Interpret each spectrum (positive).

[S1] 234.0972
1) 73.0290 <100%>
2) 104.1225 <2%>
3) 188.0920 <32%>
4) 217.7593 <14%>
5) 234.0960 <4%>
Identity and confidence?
C9H16NO6+; most likely C9H15NO6 as [M+H]+. No structure assigned. (p = 0.74). Retention 12.0 min.
Peaks: 73.0290: C3H5O2+; 188.0920: C8H14NO4+ (CH2O2 lost); 234.0960: precursor

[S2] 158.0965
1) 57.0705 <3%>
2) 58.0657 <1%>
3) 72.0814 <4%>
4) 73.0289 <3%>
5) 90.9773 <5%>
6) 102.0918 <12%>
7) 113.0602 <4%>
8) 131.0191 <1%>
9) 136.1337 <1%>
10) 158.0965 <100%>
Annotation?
By mass alone: 58.0657 C3H8N+, 57.0705 C4H9+. Retention 12.1 min.

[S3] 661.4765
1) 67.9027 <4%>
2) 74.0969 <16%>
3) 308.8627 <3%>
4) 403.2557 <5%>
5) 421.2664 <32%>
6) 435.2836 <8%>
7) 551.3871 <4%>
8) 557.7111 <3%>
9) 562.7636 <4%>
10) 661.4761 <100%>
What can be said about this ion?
Tentative composition C36H66N2NaO7+. Retention 12.1 min.

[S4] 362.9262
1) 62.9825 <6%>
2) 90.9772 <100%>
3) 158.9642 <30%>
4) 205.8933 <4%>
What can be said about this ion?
Likely inorganic or metal-containing ion. (p = 0.65). Retention 12.1 min.

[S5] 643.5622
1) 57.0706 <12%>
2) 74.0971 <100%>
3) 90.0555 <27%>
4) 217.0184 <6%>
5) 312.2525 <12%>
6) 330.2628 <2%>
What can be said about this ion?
Tentative formulas, best first: C37H75N2O6+ (51% of fragment height). By mass alone: 90.0555 C3H8NO2+, 74.0971 C4H12N+. Retention 12.2 min.

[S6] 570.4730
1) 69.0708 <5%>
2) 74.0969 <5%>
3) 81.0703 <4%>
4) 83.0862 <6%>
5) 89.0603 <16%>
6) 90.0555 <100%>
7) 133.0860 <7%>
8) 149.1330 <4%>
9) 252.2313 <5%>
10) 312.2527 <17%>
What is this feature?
Composition C33H64NO6+; not identified further. This scan alone may not settle the call. (p = 0.94). Retention 12.2 min.
Peaks: 69.0708: C5H9+; 74.0969: C4H12N+; 83.0862: C6H11+; 90.0555: C3H8NO2+; 149.1330: C11H17+

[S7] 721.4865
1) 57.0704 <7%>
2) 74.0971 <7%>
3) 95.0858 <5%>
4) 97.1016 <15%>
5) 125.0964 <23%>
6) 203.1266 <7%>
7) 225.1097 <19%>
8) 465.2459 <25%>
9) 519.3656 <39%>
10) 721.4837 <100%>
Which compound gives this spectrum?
Tentative composition C39H70NaO10+. This spectrum alone may not be enough to confirm it. (p = 0.54). Retention 12.3 min.
Peaks: 57.0704: C4H9+; 95.0858: C7H11+; 97.1016: C7H13+; 125.0964: C8H13O+; 225.1097: C10H18NaO4+; 465.2459: C23H38NaO8+; 519.3656: C29H52NaO6+; 721.4837: precursor

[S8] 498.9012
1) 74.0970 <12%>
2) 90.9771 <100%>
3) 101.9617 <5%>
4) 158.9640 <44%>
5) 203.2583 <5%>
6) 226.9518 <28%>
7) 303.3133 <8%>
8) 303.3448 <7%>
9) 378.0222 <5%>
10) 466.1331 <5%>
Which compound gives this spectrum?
Likely salt cluster ion: C7H3O10F6Na6+. (p = 0.96). Retention 12.4 min.

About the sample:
Source given for the study: environmental samples
Acquired on: Q Exactive HF
Study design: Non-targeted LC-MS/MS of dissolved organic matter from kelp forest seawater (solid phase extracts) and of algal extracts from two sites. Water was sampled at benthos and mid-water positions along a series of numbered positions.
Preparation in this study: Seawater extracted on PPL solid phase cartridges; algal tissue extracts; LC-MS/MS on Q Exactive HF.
Sample: extract: PPL solid phase extraction; material: seawater dissolved organic matter; setting: kelp forest site 1; water position: Benthos
Project: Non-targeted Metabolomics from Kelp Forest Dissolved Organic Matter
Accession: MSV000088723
